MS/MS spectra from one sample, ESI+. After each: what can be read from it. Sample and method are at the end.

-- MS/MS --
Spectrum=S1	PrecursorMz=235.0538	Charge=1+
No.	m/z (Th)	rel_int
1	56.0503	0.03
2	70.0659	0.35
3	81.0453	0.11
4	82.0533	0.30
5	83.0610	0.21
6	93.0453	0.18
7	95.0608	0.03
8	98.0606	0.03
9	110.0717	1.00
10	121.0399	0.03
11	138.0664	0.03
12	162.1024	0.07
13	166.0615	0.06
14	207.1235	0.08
Low-mass fragments fit 93.0453 C5H5N2+, 83.0610 C4H7N2+, 81.0453 C4H5N2+, 70.0659 C4H8N+. Commonly read as 70.0659 (proline immonium), though other structures fit. The spectrum may be mixed. RT 4.8 min.

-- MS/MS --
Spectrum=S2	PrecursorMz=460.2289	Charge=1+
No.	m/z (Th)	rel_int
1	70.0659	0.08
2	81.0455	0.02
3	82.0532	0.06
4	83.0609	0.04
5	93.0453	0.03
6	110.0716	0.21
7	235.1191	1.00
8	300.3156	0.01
Ranked ion formulas (unconfirmed): C20H34N3O9+ (96% of fragment height). Top candidate: [M+H]+ of C20H33N3O9. If C20H34N3O9+: assigned ions: 235.1191 C10H19O6+, 110.0716 C5H8N3+, 83.0609 C4H7N2+, 70.0659 C4H8N+. RT 4.8 min.

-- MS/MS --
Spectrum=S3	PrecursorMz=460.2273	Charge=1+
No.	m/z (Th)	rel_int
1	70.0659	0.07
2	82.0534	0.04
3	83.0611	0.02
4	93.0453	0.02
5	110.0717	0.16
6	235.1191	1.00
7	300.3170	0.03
Low-mass fragments fit 110.0717 C5H8N3+, 70.0659 C4H8N+. Commonly read as 110.0717 (histidine immonium), though other structures fit. RT 4.8 min.

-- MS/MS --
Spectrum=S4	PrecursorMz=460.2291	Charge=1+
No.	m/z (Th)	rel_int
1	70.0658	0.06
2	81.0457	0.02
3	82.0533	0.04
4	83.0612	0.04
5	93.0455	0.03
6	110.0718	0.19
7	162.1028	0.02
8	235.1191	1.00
Ranked ion formulas (unconfirmed): C20H34N3O9+ (95% of fragment height). Top candidate: [M+H]+ of C20H33N3O9. If C20H34N3O9+: main product ions: 235.1191 C10H19O6+, 110.0718 C5H8N3+, 83.0612 C4H7N2+, 70.0658 C4H8N+. RT 4.9 min.

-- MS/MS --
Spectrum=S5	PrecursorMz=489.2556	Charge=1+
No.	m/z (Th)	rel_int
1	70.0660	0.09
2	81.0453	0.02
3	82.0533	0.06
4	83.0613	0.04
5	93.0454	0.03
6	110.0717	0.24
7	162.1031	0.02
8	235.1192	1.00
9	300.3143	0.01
Low-mass fragments fit 70.0660 C4H8N+. Ranked ion formulas (unconfirmed): C21H37N4O9+ (96% of fragment height). The spectrum may be mixed. RT 4.9 min.

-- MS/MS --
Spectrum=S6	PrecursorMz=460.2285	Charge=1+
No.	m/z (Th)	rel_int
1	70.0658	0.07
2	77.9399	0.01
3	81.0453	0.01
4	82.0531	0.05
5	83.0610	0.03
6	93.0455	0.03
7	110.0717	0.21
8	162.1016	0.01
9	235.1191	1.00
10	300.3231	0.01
Low-mass fragments fit 70.0658 C4H8N+. Ranked ion formulas (unconfirmed): C20H34N3O9+ (88% of fragment height). RT 5.0 min.

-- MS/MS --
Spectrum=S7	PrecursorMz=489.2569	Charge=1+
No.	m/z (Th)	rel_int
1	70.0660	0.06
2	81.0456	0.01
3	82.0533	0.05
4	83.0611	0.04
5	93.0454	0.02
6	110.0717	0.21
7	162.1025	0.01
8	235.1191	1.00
Low-mass fragments fit 110.0717 C5H8N3+, 70.0660 C4H8N+. Commonly read as 110.0717 (histidine immonium), though other structures fit. Ranked ion formulas (unconfirmed): C21H37N4O9+ (100% of fragment height). RT 5.0 min.

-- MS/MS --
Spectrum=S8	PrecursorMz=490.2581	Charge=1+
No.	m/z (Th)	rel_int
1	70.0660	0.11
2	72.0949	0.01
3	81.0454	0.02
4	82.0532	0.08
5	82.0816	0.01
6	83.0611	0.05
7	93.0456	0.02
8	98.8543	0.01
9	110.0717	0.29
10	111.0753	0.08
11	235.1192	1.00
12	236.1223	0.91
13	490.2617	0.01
Low-mass fragments fit 83.0611 C4H7N2+, 70.0660 C4H8N+. Ranked ion formulas (unconfirmed): C22H40N3O7S+ (86% of fragment height). RT 5.0 min.

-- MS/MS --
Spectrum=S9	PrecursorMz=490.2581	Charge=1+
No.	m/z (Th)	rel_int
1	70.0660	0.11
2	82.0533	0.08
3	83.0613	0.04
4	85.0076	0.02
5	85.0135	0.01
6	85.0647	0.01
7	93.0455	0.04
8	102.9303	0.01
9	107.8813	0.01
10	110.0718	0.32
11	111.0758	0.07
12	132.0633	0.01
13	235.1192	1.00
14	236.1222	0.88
Low-mass fragments fit 70.0660 C4H8N+. Ranked ion formulas (unconfirmed): C22H40N3O7S+ (82% of fragment height). RT 5.0 min.

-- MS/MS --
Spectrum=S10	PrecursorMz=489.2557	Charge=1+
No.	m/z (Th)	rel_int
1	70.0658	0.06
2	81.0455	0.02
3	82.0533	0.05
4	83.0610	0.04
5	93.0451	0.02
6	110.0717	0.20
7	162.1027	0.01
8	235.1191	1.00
Low-mass fragments fit 70.0658 C4H8N+. Ranked ion formulas (unconfirmed): C21H37N4O9+ (100% of fragment height). RT 5.1 min.

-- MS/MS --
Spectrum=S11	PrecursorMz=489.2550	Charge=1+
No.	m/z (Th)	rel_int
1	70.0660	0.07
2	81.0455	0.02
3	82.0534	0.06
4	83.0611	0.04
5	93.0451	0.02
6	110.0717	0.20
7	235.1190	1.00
Low-mass fragments fit 70.0660 C4H8N+. Ranked ion formulas (unconfirmed): C21H37N4O9+ (100% of fragment height). RT 5.3 min.

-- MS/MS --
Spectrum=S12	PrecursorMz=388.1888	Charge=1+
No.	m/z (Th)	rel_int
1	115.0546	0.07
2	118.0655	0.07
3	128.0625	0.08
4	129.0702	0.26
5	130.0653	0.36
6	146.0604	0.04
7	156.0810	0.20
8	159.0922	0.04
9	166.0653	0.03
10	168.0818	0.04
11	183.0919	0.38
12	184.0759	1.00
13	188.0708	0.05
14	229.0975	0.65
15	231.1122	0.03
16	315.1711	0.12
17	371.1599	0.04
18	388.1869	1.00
Low-mass fragments fit 156.0810 C11H10N+, 130.0653 C9H8N+, 129.0702 C10H9+, 118.0655 C8H8N+, 115.0546 C9H7+. Commonly read as 130.0653 (indole methylene), though other structures fit. Ranked ion formulas (unconfirmed): C20H26N3O5+ (97% of fragment height). RT 5.3 min.

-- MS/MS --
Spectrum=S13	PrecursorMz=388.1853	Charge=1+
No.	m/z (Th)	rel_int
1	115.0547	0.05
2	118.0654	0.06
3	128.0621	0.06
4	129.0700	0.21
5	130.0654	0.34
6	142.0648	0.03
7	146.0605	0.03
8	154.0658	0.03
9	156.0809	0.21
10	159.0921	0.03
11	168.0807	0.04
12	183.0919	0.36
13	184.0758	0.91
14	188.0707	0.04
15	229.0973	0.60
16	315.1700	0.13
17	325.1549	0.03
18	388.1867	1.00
Low-mass fragments fit 156.0809 C11H10N+, 130.0654 C9H8N+, 129.0700 C10H9+, 118.0654 C8H8N+, 115.0547 C9H7+. Commonly read as 130.0654 (indole methylene), though other structures fit. Ranked ion formulas (unconfirmed): C20H26N3O5+ (97% of fragment height). RT 5.4 min.

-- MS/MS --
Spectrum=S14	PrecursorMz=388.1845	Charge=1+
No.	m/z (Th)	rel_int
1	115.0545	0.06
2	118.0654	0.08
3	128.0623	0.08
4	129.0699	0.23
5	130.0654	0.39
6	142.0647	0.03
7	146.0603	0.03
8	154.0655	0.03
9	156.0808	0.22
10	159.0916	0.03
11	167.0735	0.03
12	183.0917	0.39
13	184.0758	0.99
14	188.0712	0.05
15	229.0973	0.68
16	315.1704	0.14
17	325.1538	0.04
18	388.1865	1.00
Low-mass fragments fit 156.0808 C11H10N+, 130.0654 C9H8N+, 129.0699 C10H9+, 118.0654 C8H8N+, 115.0545 C9H7+. Commonly read as 130.0654 (indole methylene), though other structures fit. Ranked ion formulas (unconfirmed): C18H27N3NaO5+ (100% of fragment height). RT 5.4 min.

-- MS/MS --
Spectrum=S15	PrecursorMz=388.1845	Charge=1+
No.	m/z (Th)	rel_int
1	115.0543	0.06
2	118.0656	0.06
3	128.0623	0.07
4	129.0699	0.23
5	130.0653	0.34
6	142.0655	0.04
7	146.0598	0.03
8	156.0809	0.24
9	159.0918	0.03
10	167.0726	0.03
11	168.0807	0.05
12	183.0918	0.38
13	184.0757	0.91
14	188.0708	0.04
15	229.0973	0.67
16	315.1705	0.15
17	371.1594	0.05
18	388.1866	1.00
Low-mass fragments fit 156.0809 C11H10N+, 130.0653 C9H8N+, 129.0699 C10H9+, 118.0656 C8H8N+, 115.0543 C9H7+. Commonly read as 130.0653 (indole methylene), though other structures fit. Ranked ion formulas (unconfirmed): C18H27N3NaO5+ (98% of fragment height). RT 5.4 min.

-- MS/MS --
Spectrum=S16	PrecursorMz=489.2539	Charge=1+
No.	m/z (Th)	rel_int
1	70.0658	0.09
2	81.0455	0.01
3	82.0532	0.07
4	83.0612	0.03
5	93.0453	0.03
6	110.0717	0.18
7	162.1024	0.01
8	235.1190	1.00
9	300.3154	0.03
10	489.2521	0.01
Low-mass fragments fit 70.0658 C4H8N+. Ranked ion formulas (unconfirmed): C19H38N4NaO9+ (94% of fragment height); C25H37N4O4S+ (94% of fragment height). RT 5.5 min.

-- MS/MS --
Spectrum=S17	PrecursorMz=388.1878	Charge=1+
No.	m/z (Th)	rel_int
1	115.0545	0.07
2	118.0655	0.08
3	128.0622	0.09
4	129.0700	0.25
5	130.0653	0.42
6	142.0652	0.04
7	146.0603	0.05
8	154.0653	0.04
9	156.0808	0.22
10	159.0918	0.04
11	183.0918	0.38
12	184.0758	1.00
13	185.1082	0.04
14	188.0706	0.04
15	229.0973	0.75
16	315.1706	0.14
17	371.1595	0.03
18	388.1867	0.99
Ranked ion formulas (unconfirmed): C20H26N3O5+ (100% of fragment height). Top candidate: [M+H]+ of C20H25N3O5. If C20H26N3O5+: fragments: 315.1706 C18H23N2O3+, 229.0973 C13H13N2O2+, 185.1082 C12H13N2+, 184.0758 C12H10NO+, 183.0918 C12H11N2+, 156.0808 C11H10N+, 146.0603 C9H8NO+, 130.0653 C9H8N+, 129.0700 C10H9+, 118.0655 C8H8N+, 115.0545 C9H7+. RT 5.5 min.

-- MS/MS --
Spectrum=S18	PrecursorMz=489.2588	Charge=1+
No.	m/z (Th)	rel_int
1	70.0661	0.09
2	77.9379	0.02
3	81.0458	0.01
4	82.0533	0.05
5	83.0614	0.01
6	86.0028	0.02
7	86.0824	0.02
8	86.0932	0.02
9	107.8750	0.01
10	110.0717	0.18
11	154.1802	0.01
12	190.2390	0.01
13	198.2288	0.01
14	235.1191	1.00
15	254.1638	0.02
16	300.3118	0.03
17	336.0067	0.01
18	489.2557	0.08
Not annotated. RT 5.5 min.

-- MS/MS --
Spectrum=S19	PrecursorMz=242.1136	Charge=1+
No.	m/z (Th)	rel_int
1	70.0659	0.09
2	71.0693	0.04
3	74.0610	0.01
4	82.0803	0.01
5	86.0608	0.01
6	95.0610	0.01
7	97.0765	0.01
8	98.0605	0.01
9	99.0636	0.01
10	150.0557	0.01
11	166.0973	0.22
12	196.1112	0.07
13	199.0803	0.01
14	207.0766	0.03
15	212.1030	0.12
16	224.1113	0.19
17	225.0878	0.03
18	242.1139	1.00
Composition C10H16N3O4+; not identified further. A better scan would help confirm this. Confidence 0.93. RT 5.7 min.
Peak formulas, by exact mass: 242.1139 C10H16N3O4+ precursor | 225.0878 C10H13N2O4+ (NH3 lost) | 212.1030 C9H14N3O3+ (CH2O lost) | 207.0766 C10H11N2O3+ (H2O + NH3 lost) | 166.0973 C8H12N3O+ (C2H4O3 lost) | 150.0557 C8H8NO2+ (C2H8N2O2 lost) | 98.0605 C5H8NO+ | 97.0765 C5H9N2+ | 95.0610 C5H7N2+ | 86.0608 C4H8NO+ | 74.0610 C3H8NO+ | 70.0659 C4H8N+

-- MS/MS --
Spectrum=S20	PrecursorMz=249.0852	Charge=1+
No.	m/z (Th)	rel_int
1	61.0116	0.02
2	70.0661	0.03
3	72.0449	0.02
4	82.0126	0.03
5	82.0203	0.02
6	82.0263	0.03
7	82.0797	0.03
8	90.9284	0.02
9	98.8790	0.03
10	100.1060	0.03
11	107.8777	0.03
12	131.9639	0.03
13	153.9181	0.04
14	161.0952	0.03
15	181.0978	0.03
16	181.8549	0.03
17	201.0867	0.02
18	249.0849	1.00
Composition C10H14N2NaO4+; not identified further. This ion alone may not settle the call. RT 5.9 min.

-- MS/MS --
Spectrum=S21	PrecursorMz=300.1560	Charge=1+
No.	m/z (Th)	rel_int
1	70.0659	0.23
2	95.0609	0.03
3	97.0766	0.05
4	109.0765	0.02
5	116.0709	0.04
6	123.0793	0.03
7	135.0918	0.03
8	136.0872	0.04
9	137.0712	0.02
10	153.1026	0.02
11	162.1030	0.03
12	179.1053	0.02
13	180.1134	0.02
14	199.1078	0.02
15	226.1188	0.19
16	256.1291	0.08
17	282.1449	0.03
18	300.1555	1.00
Ion C13H22N3O5+, likely [M+H]+ of C13H21N3O5; structure open. Likely class: Carboxylic acids and derivatives. A better scan would help confirm this. Confidence 0.79. RT 6.0 min.
Peak formulas, by exact mass: 300.1555 C13H22N3O5+ precursor | 282.1449 C13H20N3O4+ (H2O lost) | 256.1291 C11H18N3O4+ (C2H4O lost) | 226.1188 C10H16N3O3+ (C3H6O2 lost) | 199.1078 C9H15N2O3+ | 180.1134 C9H14N3O+ | 162.1030 C9H12N3+ | 153.1026 C8H13N2O+ | 137.0712 C7H9N2O+ | 136.0872 C7H10N3+ | 135.0918 C8H11N2+ | 123.0793 C6H9N3+• | 116.0709 C5H10NO2+ | 109.0765 C6H9N2+ | 97.0766 C5H9N2+ | 95.0609 C5H7N2+ | 70.0659 C4H8N+
Ranked candidates: Thr-Thr-Pro, CC(O)C(N)C(=O)NC(C(=O)N1CCCC1C(=O)O)C(C)O as [M+H-H2O]+, p=0.12 | CC=C(N)C(=O)NC(C(=O)N1CCCC1C(=O)O)C(C)O as [M+H]+ (in silico), p=0.03 | other, p=0.85

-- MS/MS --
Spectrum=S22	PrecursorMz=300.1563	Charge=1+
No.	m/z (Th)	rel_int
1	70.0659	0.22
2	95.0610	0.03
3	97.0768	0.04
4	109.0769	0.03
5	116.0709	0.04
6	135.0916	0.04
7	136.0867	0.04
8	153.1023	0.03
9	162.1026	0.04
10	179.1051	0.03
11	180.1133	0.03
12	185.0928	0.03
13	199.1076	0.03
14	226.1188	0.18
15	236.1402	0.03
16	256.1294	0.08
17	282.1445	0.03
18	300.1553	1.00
Ion C13H22N3O5+, likely [M+H]+ of C13H21N3O5; structure open. Likely class: Carboxylic acids and derivatives. A better scan would help confirm this. Confidence 0.80. RT 6.1 min.
Peak formulas, by exact mass: 300.1553 C13H22N3O5+ precursor | 282.1445 C13H20N3O4+ (H2O lost) | 256.1294 C11H18N3O4+ (C2H4O lost) | 236.1402 C12H18N3O2+ (CH2O2 + H2O lost) | 226.1188 C10H16N3O3+ (C3H6O2 lost) | 199.1076 C9H15N2O3+ | 185.0928 C8H13N2O3+ | 180.1133 C9H14N3O+ | 179.1051 C9H13N3O+• | 162.1026 C9H12N3+ | 153.1023 C8H13N2O+ | 136.0867 C7H10N3+ | 135.0916 C8H11N2+ | 116.0709 C5H10NO2+ | 109.0769 C6H9N2+ | 97.0768 C5H9N2+ | 95.0610 C5H7N2+ | 70.0659 C4H8N+
Ranked candidates: Thr-Thr-Pro, CC(O)C(N)C(=O)NC(C(=O)N1CCCC1C(=O)O)C(C)O as [M+H-H2O]+, p=0.12 | CC=C(N)C(=O)NC(C(=O)N1CCCC1C(=O)O)C(C)O as [M+H]+ (in silico), p=0.03 | other, p=0.85

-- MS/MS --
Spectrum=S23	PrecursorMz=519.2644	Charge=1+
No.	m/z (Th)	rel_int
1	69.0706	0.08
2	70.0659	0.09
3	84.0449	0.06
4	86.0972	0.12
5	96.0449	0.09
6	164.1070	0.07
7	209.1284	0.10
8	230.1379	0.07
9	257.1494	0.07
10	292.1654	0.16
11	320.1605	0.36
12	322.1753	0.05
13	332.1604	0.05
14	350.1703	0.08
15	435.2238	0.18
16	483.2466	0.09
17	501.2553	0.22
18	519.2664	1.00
Precursor loses H2O to 501.2553. Low-mass fragments fit 96.0449 C5H6NO+, 86.0972 C5H12N+, 84.0449 C4H6NO+, 70.0659 C4H8N+, 69.0706 C5H9+. Commonly read as 86.0972 (leucine or isoleucine immonium), 84.0449 (glutamate or glutamine fragment), 70.0659 (proline immonium), though other structures fit. Ranked ion formulas (unconfirmed): C26H39N4O5S+ (95% of fragment height); C20H40N4NaO10+ (95% of fragment height). RT 6.2 min.

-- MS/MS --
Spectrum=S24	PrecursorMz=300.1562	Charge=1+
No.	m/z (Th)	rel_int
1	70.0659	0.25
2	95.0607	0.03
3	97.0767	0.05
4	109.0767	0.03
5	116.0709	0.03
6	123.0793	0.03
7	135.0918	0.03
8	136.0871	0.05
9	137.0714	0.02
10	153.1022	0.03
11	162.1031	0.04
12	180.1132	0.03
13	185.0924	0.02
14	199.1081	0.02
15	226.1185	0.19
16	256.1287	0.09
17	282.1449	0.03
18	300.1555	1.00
Ion C13H22N3O5+, likely [M+H]+ of C13H21N3O5; structure open. Likely class: Carboxylic acids and derivatives. A better scan would help confirm this. Confidence 0.80. RT 6.2 min.
Peak formulas, by exact mass: 300.1555 C13H22N3O5+ precursor | 282.1449 C13H20N3O4+ (H2O lost) | 256.1287 C11H18N3O4+ (C2H4O lost) | 226.1185 C10H16N3O3+ (C3H6O2 lost) | 199.1081 C9H15N2O3+ | 185.0924 C8H13N2O3+ | 180.1132 C9H14N3O+ | 162.1031 C9H12N3+ | 153.1022 C8H13N2O+ | 137.0714 C7H9N2O+ | 136.0871 C7H10N3+ | 135.0918 C8H11N2+ | 123.0793 C6H9N3+• | 116.0709 C5H10NO2+ | 109.0767 C6H9N2+ | 97.0767 C5H9N2+ | 95.0607 C5H7N2+ | 70.0659 C4H8N+
Ranked candidates: Thr-Thr-Pro, CC(O)C(N)C(=O)NC(C(=O)N1CCCC1C(=O)O)C(C)O as [M+H-H2O]+, p=0.12 | CC=C(N)C(=O)NC(C(=O)N1CCCC1C(=O)O)C(C)O as [M+H]+ (in silico), p=0.03 | other, p=0.85

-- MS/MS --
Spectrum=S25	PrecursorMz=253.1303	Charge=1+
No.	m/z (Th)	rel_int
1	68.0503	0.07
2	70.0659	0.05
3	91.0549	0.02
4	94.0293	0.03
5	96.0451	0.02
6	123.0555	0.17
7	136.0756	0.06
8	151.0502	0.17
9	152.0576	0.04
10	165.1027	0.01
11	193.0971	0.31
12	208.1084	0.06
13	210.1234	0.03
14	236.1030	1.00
Ion formula probably C11H17N4O3+. This spectrum alone may not be enough to confirm it. Confidence 0.64. The spectrum may be mixed. RT 6.3 min.
Peak formulas, by exact mass: 236.1030 C11H14N3O3+ (NH3 lost) | 208.1084 C10H14N3O2+ (CH3NO lost) | 193.0971 C10H13N2O2+ (CH4N2O lost) | 151.0502 C7H7N2O2+ | 136.0756 C8H10NO+ | 123.0555 C6H7N2O+ | 70.0659 C4H8N+ | 68.0503 C4H6N+
Ranked candidates for C11H16N4O3 [M+H]+: Histidylproline, NC(Cc1c[nH]cn1)C(=O)N1CCCC1C(=O)O, p=0.12 | other, p=0.88

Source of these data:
Source: Homo sapiens
Mass spectrometer: Thermo Q Exactive HF hybrid Orbitrap
Study design: Global polar stool metabolomics in children at high risk of peanut allergy, comparing those who developed peanut allergy with those who stayed tolerant. Stool was sampled in infancy and again in mid-childhood from the same children.
This injection: time: infancy; material: feces; clinical group: not peanut allergic (tolerant); chromatography: HILIC; SeQuant ZIC-pHILIC (150 x 2.1 mm,5um); allergic infant: Tolerant infant
Title: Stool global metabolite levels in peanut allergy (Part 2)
